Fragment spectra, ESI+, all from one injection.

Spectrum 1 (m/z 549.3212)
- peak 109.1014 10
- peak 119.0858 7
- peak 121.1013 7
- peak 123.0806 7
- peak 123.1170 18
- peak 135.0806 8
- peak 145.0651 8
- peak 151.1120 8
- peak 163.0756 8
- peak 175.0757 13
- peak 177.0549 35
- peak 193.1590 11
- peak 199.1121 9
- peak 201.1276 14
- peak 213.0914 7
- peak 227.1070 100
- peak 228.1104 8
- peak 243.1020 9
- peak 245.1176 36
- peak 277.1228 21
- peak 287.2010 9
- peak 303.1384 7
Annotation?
C34H45O6+; most likely C34H44O6 as [M+H]+. No structure assigned. Confidence 0.81. RT = 7.3 min.
Assigned peaks: 109.1014 C8H13+; 119.0858 C9H11+; 121.1013 C9H13+; 123.1170 C9H15+; 135.0806 C9H11O+; 145.0651 C10H9O+; 151.1120 C10H15O+; 163.0756 C10H11O2+; 175.0757 C11H11O2+; 177.0549 C10H9O3+; 193.1590 C13H21O+; 199.1121 C14H15O+; 201.1276 C14H17O+; 213.0914 C14H13O2+; 227.1070 C15H15O2+; 243.1020 C15H15O3+; 245.1176 C15H17O3+; 277.1228 C19H17O2+; 287.2010 C19H27O2+; 303.1384 C21H19O2+

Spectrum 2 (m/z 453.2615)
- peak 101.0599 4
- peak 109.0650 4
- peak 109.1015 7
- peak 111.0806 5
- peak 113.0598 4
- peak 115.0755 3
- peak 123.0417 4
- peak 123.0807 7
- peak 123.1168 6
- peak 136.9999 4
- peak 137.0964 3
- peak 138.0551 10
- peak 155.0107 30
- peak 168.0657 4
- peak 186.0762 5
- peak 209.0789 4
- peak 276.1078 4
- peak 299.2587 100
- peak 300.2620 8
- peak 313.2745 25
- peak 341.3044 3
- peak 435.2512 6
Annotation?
Tentatively the lipid LPG 15:0 (C21H43O9P, [M+H-H2O]+). Confidence 0.69. RT = 7.3 min.
Assigned peaks: 109.0650 C7H9O+; 109.1015 C8H13+; 111.0806 C7H11O+; 113.0598 C6H9O2+; 123.1168 C9H15+; 136.9999 C3H6O4P+; 155.0107 C3H8O5P+; 299.2587 C18H35O3+; 313.2745 C19H37O3+; 435.2512 C21H40O7P+ (loss of H2O)

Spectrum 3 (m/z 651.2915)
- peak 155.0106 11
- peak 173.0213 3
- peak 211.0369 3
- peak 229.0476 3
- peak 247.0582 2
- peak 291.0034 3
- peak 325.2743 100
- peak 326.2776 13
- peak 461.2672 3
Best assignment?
Tentative composition C26H53O14P2+. Confidence 0.62. RT = 7.3 min.
Assigned peaks: 155.0106 C3H8O5P+; 325.2743 C20H37O3+
Candidates for C26H52O14P2 [M+H]+, with the chance of each: CCCCCCCC=CCCCCCCCC(=O)OCC(O)COP(=O)(O)OCC(O)COP(=O)(O)OCC(O)CO (in silico), p=0.15; something else, p=0.85

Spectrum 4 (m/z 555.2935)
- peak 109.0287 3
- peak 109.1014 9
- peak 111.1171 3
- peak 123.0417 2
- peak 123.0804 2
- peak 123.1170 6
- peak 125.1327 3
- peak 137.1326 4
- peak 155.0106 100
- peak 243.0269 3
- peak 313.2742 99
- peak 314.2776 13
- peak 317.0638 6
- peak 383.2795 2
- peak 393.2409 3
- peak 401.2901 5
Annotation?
Likely the lipid LPI 16:0 (C25H49O12P, [M+H-H2O]+). Confidence 0.80. RT = 7.2 min.
Assigned peaks: 109.1014 C8H13+; 123.1170 C9H15+; 155.0106 C3H8O5P+; 313.2742 C19H37O3+; 317.0638 C9H18O10P+; 401.2901 C22H41O6+

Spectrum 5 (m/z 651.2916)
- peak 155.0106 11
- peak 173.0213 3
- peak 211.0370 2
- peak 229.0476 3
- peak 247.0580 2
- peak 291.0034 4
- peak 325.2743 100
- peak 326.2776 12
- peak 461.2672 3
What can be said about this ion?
Tentative composition C26H53O14P2+. Confidence 0.62. RT = 7.4 min.
Assigned peaks: 155.0106 C3H8O5P+; 291.0034 C6H13O9P2+; 325.2743 C20H37O3+
Candidates for C26H52O14P2 [M+H]+, with the chance of each: CCCCCCCC=CCCCCCCCC(=O)OCC(O)COP(=O)(O)OCC(O)COP(=O)(O)OCC(O)CO (in silico), p=0.15; something else, p=0.85

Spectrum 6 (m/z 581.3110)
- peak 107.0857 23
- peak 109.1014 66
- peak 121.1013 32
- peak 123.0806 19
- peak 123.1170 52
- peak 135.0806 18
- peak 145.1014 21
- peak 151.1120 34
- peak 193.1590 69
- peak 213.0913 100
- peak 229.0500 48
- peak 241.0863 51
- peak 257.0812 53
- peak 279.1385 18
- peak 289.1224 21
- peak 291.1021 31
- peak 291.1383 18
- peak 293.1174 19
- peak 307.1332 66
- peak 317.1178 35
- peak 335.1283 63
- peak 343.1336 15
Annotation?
Tentative composition C34H45O8+. Confidence 0.63. RT = 7.5 min.
Assigned peaks: 107.0857 C8H11+; 109.1014 C8H13+; 121.1013 C9H13+; 123.1170 C9H15+; 135.0806 C9H11O+; 145.1014 C11H13+; 151.1120 C10H15O+; 193.1590 C13H21O+; 213.0913 C14H13O2+; 229.0500 C13H9O4+; 241.0863 C15H13O3+; 257.0812 C15H13O4+; 279.1385 C19H19O2+; 289.1224 C20H17O2+; 291.1021 C19H15O3+; 291.1383 C20H19O2+; 293.1174 C19H17O3+; 307.1332 C20H19O3+; 317.1178 C21H17O3+; 335.1283 C21H19O4+
Candidates for C34H44O8 [M+H]+, with the chance of each: COC(=O)C1(C)CCC2(C)CCC3(C)C4CC(=O)c5c(cc(OC(C)=O)c(OC(C)=O)c5C=O)C4(C)CCC3(C)C2C1, p=0.20; something else, p=0.80

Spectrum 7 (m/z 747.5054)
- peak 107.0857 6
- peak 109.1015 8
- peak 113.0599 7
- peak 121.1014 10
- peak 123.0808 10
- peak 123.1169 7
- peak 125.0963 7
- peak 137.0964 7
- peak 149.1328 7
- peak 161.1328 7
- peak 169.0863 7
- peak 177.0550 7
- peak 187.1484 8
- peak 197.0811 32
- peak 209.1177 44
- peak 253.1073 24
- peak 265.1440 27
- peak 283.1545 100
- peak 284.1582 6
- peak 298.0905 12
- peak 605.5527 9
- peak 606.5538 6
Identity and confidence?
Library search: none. Ranked ion formulas (unconfirmed): C43H71O10+ 0.75. The first would be C43H70O10 as [M+H]+. Assuming C43H71O10+: main product ions: 283.1545 C15H23O5+, 265.1440 C15H21O4+, 253.1073 C13H17O5+, 209.1177 C12H17O3+, 197.0811 C10H13O4+, 187.1484 C14H19+, 177.0550 C10H9O3+, 169.0863 C9H13O3+, 161.1328 C12H17+, 149.1328 C11H17+, 137.0964 C9H13O+, 125.0963 C8H13O+, 123.1169 C9H15+, 121.1014 C9H13+, 113.0599 C6H9O2+, 109.1015 C8H13+, 107.0857 C8H11+. RT = 7.3 min

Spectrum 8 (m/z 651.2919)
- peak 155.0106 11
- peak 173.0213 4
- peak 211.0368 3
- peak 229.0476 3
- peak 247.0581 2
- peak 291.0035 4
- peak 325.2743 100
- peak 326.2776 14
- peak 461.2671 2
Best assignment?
Tentative composition C26H53O14P2+. Confidence 0.62. RT = 7.6 min.
Assigned peaks: 155.0106 C3H8O5P+; 325.2743 C20H37O3+
Candidates for C26H52O14P2 [M+H]+, with the chance of each: CCCCCCCC=CCCCCCCCC(=O)OCC(O)COP(=O)(O)OCC(O)COP(=O)(O)OCC(O)CO (in silico), p=0.15; something else, p=0.85

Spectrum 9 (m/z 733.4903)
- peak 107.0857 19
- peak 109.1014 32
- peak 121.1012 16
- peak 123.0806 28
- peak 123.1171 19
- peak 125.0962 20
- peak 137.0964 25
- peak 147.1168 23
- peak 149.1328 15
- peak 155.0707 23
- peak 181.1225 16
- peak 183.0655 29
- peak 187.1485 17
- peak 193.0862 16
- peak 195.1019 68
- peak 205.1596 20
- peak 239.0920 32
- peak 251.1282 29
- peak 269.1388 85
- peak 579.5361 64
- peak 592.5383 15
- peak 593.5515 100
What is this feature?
Tentative composition C42H69O10+. Confidence 0.72. RT = 7.3 min.
Assigned peaks: 107.0857 C8H11+; 109.1014 C8H13+; 121.1012 C9H13+; 123.1171 C9H15+; 125.0962 C8H13O+; 137.0964 C9H13O+; 147.1168 C11H15+; 149.1328 C11H17+; 155.0707 C8H11O3+; 181.1225 C11H17O2+; 183.0655 C9H11O4+; 187.1485 C14H19+; 193.0862 C11H13O3+; 195.1019 C11H15O3+; 205.1596 C14H21O+; 239.0920 C12H15O5+; 251.1282 C14H19O4+; 269.1388 C14H21O5+

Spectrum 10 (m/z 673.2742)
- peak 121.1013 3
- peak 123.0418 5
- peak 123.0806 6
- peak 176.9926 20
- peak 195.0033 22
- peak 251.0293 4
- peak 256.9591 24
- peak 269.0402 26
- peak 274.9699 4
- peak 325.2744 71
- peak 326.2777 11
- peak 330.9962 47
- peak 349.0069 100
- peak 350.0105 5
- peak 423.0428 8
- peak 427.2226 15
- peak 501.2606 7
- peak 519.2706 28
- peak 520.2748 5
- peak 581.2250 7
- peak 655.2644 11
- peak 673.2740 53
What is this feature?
Tentative composition C26H52NaO14P2+. Confidence 0.65. RT = 7.4 min.
Assigned peaks: 123.0418 C5H8NaO2+; 176.9926 C3H7NaO5P+; 195.0033 C3H9NaO6P+; 256.9591 C3H8NaO8P2+; 269.0402 C6H15NaO8P+; 325.2744 C20H37O3+; 349.0069 C6H16NaO11P2+; 423.0428 C9H22NaO13P2+; 427.2226 C20H37NaO6P+; 581.2250 C23H44NaO11P2+ (loss of C3H8O3); 655.2644 C26H50NaO13P2+ (loss of H2O); 673.2740 precursor

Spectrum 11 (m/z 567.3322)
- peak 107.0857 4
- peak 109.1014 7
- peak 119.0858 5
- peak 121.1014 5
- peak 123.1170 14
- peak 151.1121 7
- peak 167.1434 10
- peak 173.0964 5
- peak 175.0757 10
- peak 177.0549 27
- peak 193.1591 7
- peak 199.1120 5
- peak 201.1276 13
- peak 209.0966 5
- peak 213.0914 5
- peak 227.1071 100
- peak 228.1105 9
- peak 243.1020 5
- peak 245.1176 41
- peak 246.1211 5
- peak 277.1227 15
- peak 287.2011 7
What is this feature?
Tentative composition C34H47O7+. Confidence 0.82. RT = 7.3 min.
Assigned peaks: 107.0857 C8H11+; 109.1014 C8H13+; 119.0858 C9H11+; 121.1014 C9H13+; 123.1170 C9H15+; 151.1121 C10H15O+; 167.1434 C11H19O+; 173.0964 C12H13O+; 175.0757 C11H11O2+; 177.0549 C10H9O3+; 193.1591 C13H21O+; 199.1120 C14H15O+; 201.1276 C14H17O+; 209.0966 C15H13O+; 213.0914 C14H13O2+; 227.1071 C15H15O2+; 243.1020 C15H15O3+; 245.1176 C15H17O3+; 277.1227 C19H17O2+; 287.2011 C19H27O2+

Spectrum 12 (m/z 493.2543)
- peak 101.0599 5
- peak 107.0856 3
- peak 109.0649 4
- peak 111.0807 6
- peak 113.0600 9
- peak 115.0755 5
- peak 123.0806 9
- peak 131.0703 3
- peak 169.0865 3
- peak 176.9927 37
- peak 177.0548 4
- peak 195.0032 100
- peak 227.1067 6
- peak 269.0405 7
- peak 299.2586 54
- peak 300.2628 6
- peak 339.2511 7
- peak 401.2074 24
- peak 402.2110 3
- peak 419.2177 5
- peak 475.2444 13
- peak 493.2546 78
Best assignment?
Likely the lipid LPG 15:0 (C21H43O9P, [M+Na]+). Confidence 0.90. RT = 7.3 min.
Assigned peaks: 101.0599 C5H9O2+; 111.0807 C7H11O+; 113.0600 C6H9O2+; 115.0755 C6H11O2+; 176.9927 C3H7NaO5P+; 195.0032 C3H9NaO6P+; 227.1067 C15H15O2+; 269.0405 C6H15NaO8P+; 299.2586 C18H35O3+; 339.2511 C18H36NaO4+; 401.2074 C18H35NaO6P+ (loss of C3H8O3); 419.2177 C18H37NaO7P+ (loss of C3H6O2); 475.2444 C21H41NaO8P+ (loss of H2O); 493.2546 precursor

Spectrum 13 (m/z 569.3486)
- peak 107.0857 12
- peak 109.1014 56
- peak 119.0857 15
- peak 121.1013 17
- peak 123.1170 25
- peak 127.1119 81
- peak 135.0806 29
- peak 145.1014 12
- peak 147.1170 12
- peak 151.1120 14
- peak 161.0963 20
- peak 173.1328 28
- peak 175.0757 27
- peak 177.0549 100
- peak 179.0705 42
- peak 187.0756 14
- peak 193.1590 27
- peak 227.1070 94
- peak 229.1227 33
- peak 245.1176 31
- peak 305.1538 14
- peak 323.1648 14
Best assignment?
Tentative composition C34H49O7+. This ion alone may not settle the call. Confidence 0.71. RT = 7.4 min.
Assigned peaks: 107.0857 C8H11+; 109.1014 C8H13+; 119.0857 C9H11+; 121.1013 C9H13+; 123.1170 C9H15+; 127.1119 C8H15O+; 135.0806 C9H11O+; 145.1014 C11H13+; 147.1170 C11H15+; 151.1120 C10H15O+; 161.0963 C11H13O+; 173.1328 C13H17+; 175.0757 C11H11O2+; 177.0549 C10H9O3+; 179.0705 C10H11O3+; 187.0756 C12H11O2+; 193.1590 C13H21O+; 227.1070 C15H15O2+; 229.1227 C15H17O2+; 245.1176 C15H17O3+; 305.1538 C21H21O2+; 323.1648 C21H23O3+

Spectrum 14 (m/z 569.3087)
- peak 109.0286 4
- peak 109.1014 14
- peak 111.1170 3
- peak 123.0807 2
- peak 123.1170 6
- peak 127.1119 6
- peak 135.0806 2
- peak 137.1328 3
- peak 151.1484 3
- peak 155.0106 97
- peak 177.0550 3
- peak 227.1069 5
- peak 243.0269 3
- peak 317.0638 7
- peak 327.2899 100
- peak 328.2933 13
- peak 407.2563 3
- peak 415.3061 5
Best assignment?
Tentatively the lipid LPI 17:0 (C26H51O12P, [M+H-H2O]+). Confidence 0.60. RT = 7.5 min.
Assigned peaks: 109.1014 C8H13+; 123.1170 C9H15+; 127.1119 C8H15O+; 155.0106 C3H8O5P+; 227.1069 C15H15O2+; 317.0638 C9H18O10P+; 327.2899 C20H39O3+; 415.3061 C23H43O6+

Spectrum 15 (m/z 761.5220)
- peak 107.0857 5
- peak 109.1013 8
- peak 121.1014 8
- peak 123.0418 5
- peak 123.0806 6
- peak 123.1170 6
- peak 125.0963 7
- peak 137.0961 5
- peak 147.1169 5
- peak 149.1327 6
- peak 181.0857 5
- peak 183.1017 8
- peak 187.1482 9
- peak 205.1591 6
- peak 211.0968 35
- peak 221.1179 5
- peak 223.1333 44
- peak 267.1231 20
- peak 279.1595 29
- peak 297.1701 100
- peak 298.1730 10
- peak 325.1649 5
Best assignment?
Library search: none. No confident formula. Small ions: 149.1327 C11H17+, 137.0961 C9H13O+, 125.0963 C8H13O+, 123.1170 C9H15+, 121.1014 C9H13+, 109.1013 C8H13+, 107.0857 C8H11+. RT = 7.5 min

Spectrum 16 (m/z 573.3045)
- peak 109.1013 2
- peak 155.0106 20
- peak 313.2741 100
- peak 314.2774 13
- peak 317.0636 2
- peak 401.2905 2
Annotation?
Likely the lipid LPI 16:0 (C25H49O12P, [M+H]+). Confidence 0.89. RT = 7.2 min.
Assigned peaks: 155.0106 C3H8O5P+; 313.2741 C19H37O3+

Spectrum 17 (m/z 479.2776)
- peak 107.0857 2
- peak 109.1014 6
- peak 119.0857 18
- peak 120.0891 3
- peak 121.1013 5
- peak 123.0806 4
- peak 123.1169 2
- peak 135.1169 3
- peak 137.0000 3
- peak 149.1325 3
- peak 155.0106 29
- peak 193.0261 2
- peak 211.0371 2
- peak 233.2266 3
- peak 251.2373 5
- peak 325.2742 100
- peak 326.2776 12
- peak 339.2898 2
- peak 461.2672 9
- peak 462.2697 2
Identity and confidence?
Tentatively the lipid LPG 17:1 (C23H45O9P, [M+H-H2O]+). Confidence 0.56. RT = 7.5 min.
Assigned peaks: 109.1014 C8H13+; 119.0857 C9H11+; 121.1013 C9H13+; 155.0106 C3H8O5P+; 251.2373 C17H31O+; 325.2742 C20H37O3+; 461.2672 C23H42O7P+ (loss of H2O)

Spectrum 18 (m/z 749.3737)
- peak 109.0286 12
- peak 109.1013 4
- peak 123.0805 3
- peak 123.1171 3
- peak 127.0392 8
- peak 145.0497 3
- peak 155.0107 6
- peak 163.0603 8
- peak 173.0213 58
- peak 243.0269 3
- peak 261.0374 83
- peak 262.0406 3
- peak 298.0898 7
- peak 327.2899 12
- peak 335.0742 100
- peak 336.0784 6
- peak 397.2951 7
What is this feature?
[M+H]+ of C32H61O17P; probably LPIM1(17:0/0:0), CCCCCCCCCCCCCCCCC(=O)OCC(O)COP(=O)(O)OC1C(O)C(O)C(O)C(O)C1OC1OC(CO)C(O)C(O)C1O or a near isomer. Confidence 0.73. RT = 7.1 min.
Assigned peaks: 109.0286 C6H5O2+; 109.1013 C8H13+; 127.0392 C6H7O3+; 155.0107 C3H8O5P+; 163.0603 C6H11O5+; 173.0213 C3H10O6P+; 261.0374 C6H14O9P+; 327.2899 C20H39O3+; 335.0742 C9H20O11P+; 397.2951 C23H41O5+
Candidates for C32H61O17P [M+H]+, with the chance of each: LPIM1(17:0/0:0), CCCCCCCCCCCCCCCCC(=O)OCC(O)COP(=O)(O)OC1C(O)C(O)C(O)C(O)C1OC1OC(CO)C(O)C(O)C1O, p=0.73; something else, p=0.27

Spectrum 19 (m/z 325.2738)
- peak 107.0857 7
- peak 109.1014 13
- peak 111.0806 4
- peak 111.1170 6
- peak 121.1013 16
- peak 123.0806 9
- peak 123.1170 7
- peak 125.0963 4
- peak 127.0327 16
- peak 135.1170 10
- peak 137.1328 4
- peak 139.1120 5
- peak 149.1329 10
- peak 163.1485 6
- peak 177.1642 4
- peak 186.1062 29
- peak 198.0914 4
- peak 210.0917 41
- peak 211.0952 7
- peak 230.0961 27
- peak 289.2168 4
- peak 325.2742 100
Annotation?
Tentative composition C20H37O3+. RT = 7.3 min

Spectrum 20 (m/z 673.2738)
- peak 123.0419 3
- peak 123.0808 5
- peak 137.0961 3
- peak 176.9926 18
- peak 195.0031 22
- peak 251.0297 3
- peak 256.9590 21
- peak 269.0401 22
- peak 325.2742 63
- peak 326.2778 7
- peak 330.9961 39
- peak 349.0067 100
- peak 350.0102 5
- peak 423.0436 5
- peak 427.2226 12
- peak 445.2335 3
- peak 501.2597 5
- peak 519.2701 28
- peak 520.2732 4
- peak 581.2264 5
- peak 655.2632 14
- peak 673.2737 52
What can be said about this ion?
Tentative composition C26H52NaO14P2+. Confidence 0.65. RT = 7.2 min.
Assigned peaks: 176.9926 C3H7NaO5P+; 195.0031 C3H9NaO6P+; 256.9590 C3H8NaO8P2+; 325.2742 C20H37O3+; 423.0436 C9H22NaO13P2+; 427.2226 C20H37NaO6P+; 519.2701 C23H45NaO9P+; 655.2632 C26H50NaO13P2+ (loss of H2O); 673.2737 precursor

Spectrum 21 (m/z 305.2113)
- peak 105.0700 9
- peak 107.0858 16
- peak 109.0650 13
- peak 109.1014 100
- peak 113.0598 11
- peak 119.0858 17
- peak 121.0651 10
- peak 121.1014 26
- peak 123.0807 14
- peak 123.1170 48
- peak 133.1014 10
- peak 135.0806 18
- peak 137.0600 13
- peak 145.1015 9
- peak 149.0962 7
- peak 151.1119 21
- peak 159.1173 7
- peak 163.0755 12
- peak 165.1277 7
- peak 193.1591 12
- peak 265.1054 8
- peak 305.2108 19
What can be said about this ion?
C19H29O3+; most likely C19H28O3 as [M+H]+. No structure assigned. Confidence 0.77. RT = 7.4 min.
Assigned peaks: 105.0700 C8H9+; 107.0858 C8H11+; 109.0650 C7H9O+; 109.1014 C8H13+; 113.0598 C6H9O2+; 119.0858 C9H11+; 121.0651 C8H9O+; 121.1014 C9H13+; 123.1170 C9H15+; 133.1014 C10H13+; 135.0806 C9H11O+; 137.0600 C8H9O2+; 145.1015 C11H13+; 149.0962 C10H13O+; 151.1119 C10H15O+; 159.1173 C12H15+; 163.0755 C10H11O2+; 165.1277 C11H17O+; 193.1591 C13H21O+; 305.2108 precursor

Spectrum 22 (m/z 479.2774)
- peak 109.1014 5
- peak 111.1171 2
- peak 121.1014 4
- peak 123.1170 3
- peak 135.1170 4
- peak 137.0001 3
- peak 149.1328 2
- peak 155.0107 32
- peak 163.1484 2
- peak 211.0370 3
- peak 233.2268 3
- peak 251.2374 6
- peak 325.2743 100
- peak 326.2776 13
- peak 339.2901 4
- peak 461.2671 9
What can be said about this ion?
Tentatively the lipid LPG 17:1 (C23H45O9P, [M+H-H2O]+). Confidence 0.56. RT = 7.4 min.
Assigned peaks: 109.1014 C8H13+; 155.0107 C3H8O5P+; 251.2374 C17H31O+; 325.2743 C20H37O3+; 339.2901 C21H39O3+; 461.2671 C23H42O7P+ (loss of H2O)

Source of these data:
Organism or sample type: Streptomyces sp.
MS platform: Q Exactive
Preparation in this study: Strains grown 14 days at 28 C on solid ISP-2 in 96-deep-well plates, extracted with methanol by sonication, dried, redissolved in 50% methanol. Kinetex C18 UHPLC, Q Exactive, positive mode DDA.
Extract: methanol
Time: 14 days
Method: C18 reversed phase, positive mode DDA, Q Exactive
Material: culture extract
Medium: ISP-2 agar
Dataset: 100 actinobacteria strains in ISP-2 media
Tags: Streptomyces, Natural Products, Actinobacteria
